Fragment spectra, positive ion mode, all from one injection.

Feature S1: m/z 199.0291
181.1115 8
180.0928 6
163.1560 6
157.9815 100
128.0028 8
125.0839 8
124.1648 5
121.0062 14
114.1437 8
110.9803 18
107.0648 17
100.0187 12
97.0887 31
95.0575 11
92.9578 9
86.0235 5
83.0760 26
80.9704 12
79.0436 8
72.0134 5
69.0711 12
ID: Low-mass fragments fit 86.0235 C3H4NO2+. No confident formula. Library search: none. The spectrum may be mixed. Retention time: 2064 s. Energy setting: 35.

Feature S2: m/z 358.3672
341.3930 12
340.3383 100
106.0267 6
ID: Tentative composition C22H48NO2+. A better scan would help confirm this. Some main peaks are unassigned, so the spectrum may be mixed. Retention time: 2064 s. Energy setting: 35.

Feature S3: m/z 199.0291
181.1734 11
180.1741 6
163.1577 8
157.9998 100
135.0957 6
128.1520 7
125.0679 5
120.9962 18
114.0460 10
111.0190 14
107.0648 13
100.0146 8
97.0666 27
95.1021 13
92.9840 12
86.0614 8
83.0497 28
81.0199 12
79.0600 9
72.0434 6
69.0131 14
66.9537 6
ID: Low-mass fragments fit 111.0190 C4H3N2O2+, 83.0497 C5H7O+. No confident formula. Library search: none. Retention time: 2067 s. Energy setting: 35.

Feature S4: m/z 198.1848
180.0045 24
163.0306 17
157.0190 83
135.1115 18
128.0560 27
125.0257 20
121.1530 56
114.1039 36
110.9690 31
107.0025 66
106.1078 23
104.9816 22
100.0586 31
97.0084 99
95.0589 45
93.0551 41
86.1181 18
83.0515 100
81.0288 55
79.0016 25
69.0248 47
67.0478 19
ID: Tentative composition C12H24NO+. Some main peaks are unassigned, so the spectrum may be mixed. Retention time: 2083 s. Energy setting: 35.

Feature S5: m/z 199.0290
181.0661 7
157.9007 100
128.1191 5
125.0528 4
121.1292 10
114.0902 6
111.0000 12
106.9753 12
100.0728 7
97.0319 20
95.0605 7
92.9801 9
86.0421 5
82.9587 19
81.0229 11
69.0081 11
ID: Low-mass fragments fit 95.0605 C5H7N2+, 69.0081 C2HN2O+. No confident formula. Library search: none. Retention time: 2088 s. Energy setting: 35.

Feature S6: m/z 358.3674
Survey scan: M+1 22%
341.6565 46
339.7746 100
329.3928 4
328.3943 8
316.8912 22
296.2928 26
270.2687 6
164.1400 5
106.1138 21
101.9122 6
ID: Tentative composition C22H48NO2+. Some main peaks are unassigned, so the spectrum may be mixed. Retention time: 2088 s. Energy setting: 35.

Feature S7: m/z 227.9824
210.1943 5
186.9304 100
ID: Likely inorganic or metal-containing ion. Retention time: 2094 s. Energy setting: 35.

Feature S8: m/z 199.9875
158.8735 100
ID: Likely inorganic or metal-containing ion. Retention time: 2103 s. Energy setting: 35.

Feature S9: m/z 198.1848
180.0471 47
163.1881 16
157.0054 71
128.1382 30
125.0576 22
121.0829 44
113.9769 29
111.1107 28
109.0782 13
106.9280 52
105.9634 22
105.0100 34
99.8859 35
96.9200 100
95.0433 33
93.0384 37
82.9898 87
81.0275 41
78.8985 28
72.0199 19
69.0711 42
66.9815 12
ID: Tentative composition C12H24NO+. Some main peaks are unassigned, so the spectrum may be mixed. The spectrum may be mixed. Retention time: 2106 s. Energy setting: 35.

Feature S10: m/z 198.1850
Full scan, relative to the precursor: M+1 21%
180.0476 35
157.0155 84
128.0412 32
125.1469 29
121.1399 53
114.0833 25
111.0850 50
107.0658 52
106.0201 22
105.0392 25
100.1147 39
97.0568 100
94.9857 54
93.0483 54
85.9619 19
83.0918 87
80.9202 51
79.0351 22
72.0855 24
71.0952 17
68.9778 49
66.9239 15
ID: Tentative composition C12H24NO+. This spectrum alone may not be enough to confirm it. Some main peaks are unassigned, so the spectrum may be mixed. Retention time: 2108 s. Energy setting: 35.

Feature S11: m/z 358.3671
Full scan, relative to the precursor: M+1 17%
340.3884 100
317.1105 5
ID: Tentative composition C22H48NO2+. Some main peaks are unassigned, so the spectrum may be mixed. Retention time: 2114 s. Energy setting: 35.

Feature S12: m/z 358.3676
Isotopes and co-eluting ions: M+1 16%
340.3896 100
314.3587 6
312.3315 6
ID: Tentative composition C22H48NO2+. Some main peaks are unassigned, so the spectrum may be mixed. Retention time: 2116 s. Energy setting: 35.

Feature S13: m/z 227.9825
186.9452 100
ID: Likely inorganic or metal-containing ion. Retention time: 2118 s. Energy setting: 35.

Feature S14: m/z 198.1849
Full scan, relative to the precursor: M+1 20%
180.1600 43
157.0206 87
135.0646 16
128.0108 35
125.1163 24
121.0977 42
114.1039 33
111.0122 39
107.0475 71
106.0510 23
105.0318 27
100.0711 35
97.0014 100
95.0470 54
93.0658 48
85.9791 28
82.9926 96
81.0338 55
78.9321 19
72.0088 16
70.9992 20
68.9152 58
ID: No confident formula. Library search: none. Retention time: 2134 s. Energy setting: 35.

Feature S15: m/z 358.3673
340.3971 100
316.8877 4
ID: Tentative composition C22H48NO2+. Some main peaks are unassigned, so the spectrum may be mixed. Retention time: 2142 s. Energy setting: 35.

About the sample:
Instrument: LTQ-FT (Thermo Fisher Scientific)
Sample: blank or medium control
Study: LC-MS analysis of parsley
Repository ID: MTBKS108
